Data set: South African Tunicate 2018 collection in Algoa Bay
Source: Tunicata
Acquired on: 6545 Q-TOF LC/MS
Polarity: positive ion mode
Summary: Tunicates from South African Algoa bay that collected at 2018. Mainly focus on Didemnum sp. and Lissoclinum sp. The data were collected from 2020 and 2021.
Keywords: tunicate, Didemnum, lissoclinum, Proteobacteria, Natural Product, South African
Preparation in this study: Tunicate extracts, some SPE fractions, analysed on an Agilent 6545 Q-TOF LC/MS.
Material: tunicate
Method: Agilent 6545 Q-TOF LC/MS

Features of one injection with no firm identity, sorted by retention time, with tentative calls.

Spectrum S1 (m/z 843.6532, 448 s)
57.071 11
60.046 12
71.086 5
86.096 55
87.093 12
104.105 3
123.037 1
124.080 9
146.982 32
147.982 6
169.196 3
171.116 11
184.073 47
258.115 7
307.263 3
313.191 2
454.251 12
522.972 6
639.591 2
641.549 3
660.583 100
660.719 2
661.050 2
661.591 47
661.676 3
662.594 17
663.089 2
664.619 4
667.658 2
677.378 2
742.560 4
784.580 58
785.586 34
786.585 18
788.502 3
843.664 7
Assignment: Likely formula C45H93N2O8P ([M+Na]+, ion C45H93N2NaO8P+).

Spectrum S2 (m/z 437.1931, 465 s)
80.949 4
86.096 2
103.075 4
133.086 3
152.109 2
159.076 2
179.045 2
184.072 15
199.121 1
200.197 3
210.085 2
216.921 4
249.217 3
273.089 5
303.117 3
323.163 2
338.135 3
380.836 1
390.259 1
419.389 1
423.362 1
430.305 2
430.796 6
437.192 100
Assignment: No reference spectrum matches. Formula: undetermined. Small ions: 159.076 C6H11N2O3+, 133.086 C6H13O3+, 86.096 C5H12N+. Possible markers: 133.086 (polyethylene glycol unit).

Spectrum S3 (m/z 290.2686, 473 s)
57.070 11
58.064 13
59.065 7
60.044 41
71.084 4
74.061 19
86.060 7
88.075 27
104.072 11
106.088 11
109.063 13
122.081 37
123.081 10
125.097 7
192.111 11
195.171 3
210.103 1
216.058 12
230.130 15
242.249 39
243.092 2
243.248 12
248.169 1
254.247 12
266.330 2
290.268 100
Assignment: Likely formula C16H35NO3 ([M+H]+, ion C16H36NO3+).

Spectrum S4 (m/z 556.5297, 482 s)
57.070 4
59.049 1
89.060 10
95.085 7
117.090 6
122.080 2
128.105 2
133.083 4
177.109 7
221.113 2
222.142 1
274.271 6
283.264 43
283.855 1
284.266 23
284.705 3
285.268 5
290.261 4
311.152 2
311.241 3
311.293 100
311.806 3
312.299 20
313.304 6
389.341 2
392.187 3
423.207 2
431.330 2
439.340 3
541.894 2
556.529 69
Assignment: Ion formula probably C34H70NO4+. A better scan would help confirm this.
Chance of each structure for C34H66O4 [M+NH4]+: 2-hexadecanoyloxyethyl hexadecanoate, CCCCCCCCCCCCCCCC(=O)OCCOC(=O)CCCCCCCCCCCCCCC 0.09 | not listed 0.91

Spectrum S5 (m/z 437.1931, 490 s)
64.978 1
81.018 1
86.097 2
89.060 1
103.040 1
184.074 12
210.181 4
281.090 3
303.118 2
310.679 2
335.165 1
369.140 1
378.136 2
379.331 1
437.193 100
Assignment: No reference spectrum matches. Formula: undetermined. Small ions: 89.060 C4H9O2+, 86.097 C5H12N+.

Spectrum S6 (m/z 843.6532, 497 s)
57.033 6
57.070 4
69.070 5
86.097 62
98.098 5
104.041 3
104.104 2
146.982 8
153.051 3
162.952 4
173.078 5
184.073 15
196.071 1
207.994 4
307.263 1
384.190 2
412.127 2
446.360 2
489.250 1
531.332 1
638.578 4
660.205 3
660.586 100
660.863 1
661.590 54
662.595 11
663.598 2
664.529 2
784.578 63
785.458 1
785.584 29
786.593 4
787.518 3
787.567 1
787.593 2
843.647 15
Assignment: Likely formula C45H93N2O8P ([M+Na]+, ion C45H93N2NaO8P+).

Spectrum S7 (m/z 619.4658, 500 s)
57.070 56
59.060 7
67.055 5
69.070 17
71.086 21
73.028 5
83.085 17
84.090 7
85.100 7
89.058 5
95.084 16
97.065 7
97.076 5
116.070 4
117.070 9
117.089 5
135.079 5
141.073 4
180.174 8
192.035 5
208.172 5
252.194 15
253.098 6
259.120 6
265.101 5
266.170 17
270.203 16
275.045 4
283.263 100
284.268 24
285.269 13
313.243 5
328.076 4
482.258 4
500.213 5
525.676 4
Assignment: Likely formula C34H64N2O6 ([M+Na]+, ion C34H64N2NaO6+). A better scan would help confirm this.

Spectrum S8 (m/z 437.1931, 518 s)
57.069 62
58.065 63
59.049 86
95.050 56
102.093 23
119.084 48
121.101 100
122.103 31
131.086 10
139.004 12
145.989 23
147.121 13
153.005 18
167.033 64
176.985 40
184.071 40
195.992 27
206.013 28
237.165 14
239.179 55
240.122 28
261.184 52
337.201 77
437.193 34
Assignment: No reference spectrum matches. Formula: undetermined. Small ions: 121.101 C9H13+, 59.049 C3H7O+, 58.065 C3H8N+.

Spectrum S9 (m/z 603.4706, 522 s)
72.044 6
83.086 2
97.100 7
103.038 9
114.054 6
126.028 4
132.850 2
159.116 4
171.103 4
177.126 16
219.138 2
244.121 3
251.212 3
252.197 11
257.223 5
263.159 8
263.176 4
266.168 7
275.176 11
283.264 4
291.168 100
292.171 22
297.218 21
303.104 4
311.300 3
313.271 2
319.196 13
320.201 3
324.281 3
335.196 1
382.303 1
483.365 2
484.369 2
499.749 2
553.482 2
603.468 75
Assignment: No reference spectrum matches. Formula: undetermined. Small ions: 114.054 C5H8NO2+, 103.038 C4H7O3+, 72.044 C3H6NO+.

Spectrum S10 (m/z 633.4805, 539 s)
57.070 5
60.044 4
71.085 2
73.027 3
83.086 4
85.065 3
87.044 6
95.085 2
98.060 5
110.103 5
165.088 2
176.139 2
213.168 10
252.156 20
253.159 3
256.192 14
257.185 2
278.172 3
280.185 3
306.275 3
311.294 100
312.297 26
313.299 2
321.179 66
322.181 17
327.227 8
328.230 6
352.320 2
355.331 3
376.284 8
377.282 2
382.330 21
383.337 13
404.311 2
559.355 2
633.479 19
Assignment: Ion formula probably C35H66N2NaO6+.

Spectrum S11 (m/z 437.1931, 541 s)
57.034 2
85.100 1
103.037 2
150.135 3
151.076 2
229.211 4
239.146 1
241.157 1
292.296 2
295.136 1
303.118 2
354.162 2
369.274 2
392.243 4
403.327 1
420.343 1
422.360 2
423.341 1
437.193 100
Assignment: Ion formula probably C24H30NaO6+. A better scan would help confirm this.

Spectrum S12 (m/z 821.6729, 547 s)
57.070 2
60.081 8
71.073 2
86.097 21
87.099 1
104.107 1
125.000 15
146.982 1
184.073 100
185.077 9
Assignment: Ion formula probably C45H94N2O8P+.

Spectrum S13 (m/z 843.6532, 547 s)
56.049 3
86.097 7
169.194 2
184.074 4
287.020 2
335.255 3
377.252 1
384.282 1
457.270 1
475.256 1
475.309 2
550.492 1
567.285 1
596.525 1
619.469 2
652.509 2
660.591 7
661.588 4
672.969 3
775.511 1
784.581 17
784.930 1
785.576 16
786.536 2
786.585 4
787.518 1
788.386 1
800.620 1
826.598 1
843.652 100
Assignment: Likely formula C45H93N2O8P ([M+Na]+, ion C45H93N2NaO8P+). A better scan would help confirm this.

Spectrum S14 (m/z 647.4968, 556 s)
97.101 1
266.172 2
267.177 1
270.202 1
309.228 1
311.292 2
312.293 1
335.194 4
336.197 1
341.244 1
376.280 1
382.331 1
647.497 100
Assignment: Likely formula C36H68N2O6 ([M+Na]+, ion C36H68N2NaO6+).

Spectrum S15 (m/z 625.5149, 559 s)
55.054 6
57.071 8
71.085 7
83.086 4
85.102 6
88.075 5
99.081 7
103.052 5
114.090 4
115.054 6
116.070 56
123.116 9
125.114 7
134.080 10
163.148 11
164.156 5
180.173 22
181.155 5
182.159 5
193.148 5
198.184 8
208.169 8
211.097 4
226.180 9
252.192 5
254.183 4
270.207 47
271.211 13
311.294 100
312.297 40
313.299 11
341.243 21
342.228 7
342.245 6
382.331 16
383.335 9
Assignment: Likely formula C36H68N2O6 ([M+H]+, ion C36H69N2O6+). Another ion of the same compound would help confirm this.

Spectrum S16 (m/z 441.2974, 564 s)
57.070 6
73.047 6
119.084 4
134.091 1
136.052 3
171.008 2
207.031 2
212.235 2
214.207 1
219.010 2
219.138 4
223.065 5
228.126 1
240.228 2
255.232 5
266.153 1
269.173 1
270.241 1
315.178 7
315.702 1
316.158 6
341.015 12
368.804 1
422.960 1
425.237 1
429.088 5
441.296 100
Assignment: Ion formula probably C26H42NaO4+.
